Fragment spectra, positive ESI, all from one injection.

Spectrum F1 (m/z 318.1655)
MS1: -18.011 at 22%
very strong: 72.0808 [C4H10N+], 86.0967 [C5H12N+], 70.0653 [C4H8N+], 84.0444 [C4H6NO+]
strong: 73.0625, 93.0578 [C6H7N+•]
What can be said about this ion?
Ion C13H24N3O6+, likely [M+H]+ of C13H23N3O6; structure open. This scan alone may not settle the call. Eluted at 9.5 min. Energy setting: 50.
Possible structures for C13H23N3O6 [M+H]+ (probability): Val-Ala-Glu, CC(NC(=O)C(N)C(C)C)C(=O)NC(CCC(=O)O)C(=O)O 13%; Ala-Val-Glu, CC(N)C(=O)NC(C(=O)NC(CCC(=O)O)C(=O)O)C(C)C 5%; something else 82%

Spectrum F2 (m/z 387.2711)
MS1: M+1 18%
very strong: 86.0963 [C5H12N+], 70.0650 [C4H8N+]
strong: 72.0807 [C4H10N+], 175.1188 [C6H15N4O2+], 387.2710 [C17H35N6O4+ precursor]
medium: 288.2029 [C12H26N5O3+ (C5H9NO lost)], 185.1648 [C10H21N2O+], 60.0555, 116.0706 [C5H10NO2+], 158.0923 [C6H12N3O2+], 271.1764 [C12H23N4O3+ (C5H12N2O lost)]
weak: 115.0866 [C5H11N2O+], 55.0541 [C4H7+], 130.0971 [C5H12N3O+], 257.1614 [C11H21N4O3+ (C6H14N2O lost)], 84.0804 [C5H10N+], 112.0867 [C5H10N3+], 156.1126 [C7H14N3O+], 253.1670, 213.1599 [C11H21N2O2+ (C6H14N4O2 lost)], 69.0697, 352.2356, 370.2447, 142.0970, 114.1023, 155.1180, 82.0653, 110.0965
Annotation?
Tentatively VIR, CCC(C)C(NC(=O)C(N)C(C)C)C(=O)NC(CCCN=C(N)N)C(=O)O or a related isomer (C17H34N6O4, [M+H]+). Likely class: Polypeptides. Eluted at 9.5 min. Energy setting: 50.
Possible structures for C17H34N6O4 [M+H]+ (probability): VIR, CCC(C)C(NC(=O)C(N)C(C)C)C(=O)NC(CCCN=C(N)N)C(=O)O 18%; valylleucylarginine, CC(C)CC(NC(=O)C(N)C(C)C)C(=O)NC(CCCN=C(N)N)C(=O)O 10%; something else 72%

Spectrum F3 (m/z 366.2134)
very strong: 166.0530 [C11H6N2+•], 74.0236 [C2H4NO2+], 173.1284 [C8H17N2O2+ (C9H11N3O2 lost)], 70.0650 [C4H8N+], 72.0807 [C4H10N+], 110.0712 [C5H8N3+]
strong: 156.0767 [C6H10N3O2+], 56.0494 [C3H6N+], 74.0600 [C3H8NO+], 75.0263, 101.0710 [C4H9N2O+]
medium: 128.1068 [C7H14NO+], 149.0267, 84.0443 [C4H6NO+], 102.0550 [C4H8NO2+], 201.1236 [C9H17N2O3+ (C8H11N3O lost)], 183.1497 [C10H19N2O+ (C7H9N3O3 lost)], 130.0500 [C5H8NO3+], 86.0966 [C5H12N+], 265.1223
weak: 58.0651 [C3H8N+], 55.0543 [C4H7+], 129.1023 [C6H13N2O+], 269.1616, 110.0968 [C7H12N+], 95.0600 [C5H7N2+], 155.1190, 112.0760
Annotation?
Tentatively CCC(C)C(NC(=O)C1CCCN1)C(=O)NC(Cc1cnc[nH]1)C(=O)O or a related isomer (C17H27N5O4, [M+H]+). The spectrum may be mixed. Eluted at 9.5 min. Energy setting: 50.
Possible structures for C17H27N5O4 [M+H]+ (probability): CCC(C)C(NC(=O)C1CCCN1)C(=O)NC(Cc1cnc[nH]1)C(=O)O 18%; CC(C)CC(NC(=O)C1CCCN1)C(=O)NC(Cc1cnc[nH]1)C(=O)O 8%; something else 74%

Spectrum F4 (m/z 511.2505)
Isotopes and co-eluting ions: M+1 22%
very strong: 70.0650 [C4H8N+]
strong: 127.0864 [C6H11N2O+]
medium: 155.0811 [C7H11N2O2+], 187.1087
weak: 86.0601 [C4H8NO+], 110.0714 [C5H8N3+], 511.2539 [C22H35N6O8+ precursor], 357.1770, 156.0766, 325.1493, 244.1267, 112.9623, 288.0603, 143.0804, 260.9181, 65.9020
Identity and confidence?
Tentatively CC(NC(=O)C1CCCN1C(=O)CNC(=O)C1CC(O)CN1C(=O)C1CCCN1C(=O)CN)C(=O)O or a related isomer (C22H34N6O8, [M+H]+). Likely class: Polypeptides. Eluted at 9.5 min. Energy setting: 50.
Possible structures for C22H34N6O8 [M+H]+ (probability): CC(NC(=O)C1CCCN1C(=O)CNC(=O)C1CC(O)CN1C(=O)C1CCCN1C(=O)CN)C(=O)O 53%; something else 47%

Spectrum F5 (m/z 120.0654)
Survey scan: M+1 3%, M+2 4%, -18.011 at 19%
very strong: 74.0599 [C3H8NO+ (CH2O2 lost)], 56.0494 [C3H6N+ (CH2O2 + H2O lost)]
strong: 103.0541
medium: 102.0547 [C4H8NO2+ (H2O lost)], 93.0699
weak: 91.0543, 57.0334 [C3H5O+ (CH5NO2 lost)], 84.0442 [C4H6NO+ (2 H2O lost)], 44.0494 [C2H6N+ (C2H4O3 lost)], 77.0386, 42.0337
Annotation?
[M+H]+ of C4H9NO3; best candidate, uncertain: threonine, CC(O)C(N)C(=O)O. Likely class: Carboxylic acids and derivatives. Eluted at 9.5 min. Energy setting: 50.
Possible structures for C4H9NO3 [M+H]+ (probability): threonine, CC(O)C(N)C(=O)O 58%; O=C(O)CNCCO 7%; something else 35%

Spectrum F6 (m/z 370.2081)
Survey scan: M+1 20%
very strong: 110.0712 [C5H8N3+]
medium: 122.0713 [C6H8N3+], 239.1142 [C10H15N4O3+ (C6H13NO2 lost)], 167.0927 [C7H11N4O+], 195.0873 [C8H11N4O2+ (C8H17NO3 lost)], 156.0764 [C6H10N3O2+]
weak: 269.1612 [C12H21N4O3+ (C4H7NO2 lost)], 95.0608 [C5H7N2+], 166.0616 [C7H8N3O2+], 86.0965 [C5H12N+], 222.0880 [C10H12N3O3+ (C6H16N2O2 lost)], 83.0606 [C4H7N2+], 74.0600 [C3H8NO+], 70.0650 [C4H8N+], 108.0555 [C5H6N3+], 223.1553 [C11H19N4O+ (C5H9NO4 lost)], 148.0860 [C8H10N3+], 93.0447, 221.1027, 166.0974, 84.0449, 178.1337, 193.1089, 257.1268, 138.0668, 56.0496, 211.1182, 121.0393
What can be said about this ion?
Tentatively CCC(C)C(NC(=O)C(Cc1cnc[nH]1)NC(=O)C(N)C(C)O)C(=O)O or a related isomer (C16H27N5O5, [M+H]+). Likely class: Polypeptides. Eluted at 9.5 min. Energy setting: 50.

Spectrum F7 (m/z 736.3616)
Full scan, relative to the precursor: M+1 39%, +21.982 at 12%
very strong: 127.0867 [C6H11N2O+]
strong: 155.0818 [C7H11N2O2+], 171.0765 [C7H11N2O3+], 244.1293
medium: 187.1080 [C8H15N2O3+], 582.2888, 86.0601 [C4H8NO+], 396.1879, 141.1023 [C7H13N2O+], 493.2407 [C22H33N6O7+], 341.1849 [C20H25N2O3+], 143.0817 [C6H11N2O2+], 550.2620 [C24H36N7O8+ (C8H14N2O3 lost)], 679.3489, 226.1195 [C12H18O4+•], 412.2167 [C17H34NO10+]
weak: 147.0769 [C5H11N2O3+], 336.8326, 552.9442, 325.1524 [C15H17N8O+]
Identity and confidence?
Ion C32H50N9O11+, likely [M+H]+ of C32H49N9O11; structure open. Eluted at 9.5 min. Energy setting: 50.
Possible structures for C32H49N9O11 [M+H]+ (probability): CC(NC(=O)C1CCCN1C(=O)CNC(=O)C(C)NC(=O)C1CCCN1C(=O)CNC(=O)C1CC(O)CN1C(=O)C1CCCN1C(=O)CN)C(=O)O (in silico) 16%; something else 84%

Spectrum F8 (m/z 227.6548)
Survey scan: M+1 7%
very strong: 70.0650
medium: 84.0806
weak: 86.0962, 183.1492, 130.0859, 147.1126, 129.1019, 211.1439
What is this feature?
Formula: undetermined. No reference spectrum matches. Eluted at 9.5 min. Energy setting: 50.

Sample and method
Instrument: Thermo Orbitrap Exploris 240
Run type: pooled QC
Sample metadata: material: Bacterial cells
Title: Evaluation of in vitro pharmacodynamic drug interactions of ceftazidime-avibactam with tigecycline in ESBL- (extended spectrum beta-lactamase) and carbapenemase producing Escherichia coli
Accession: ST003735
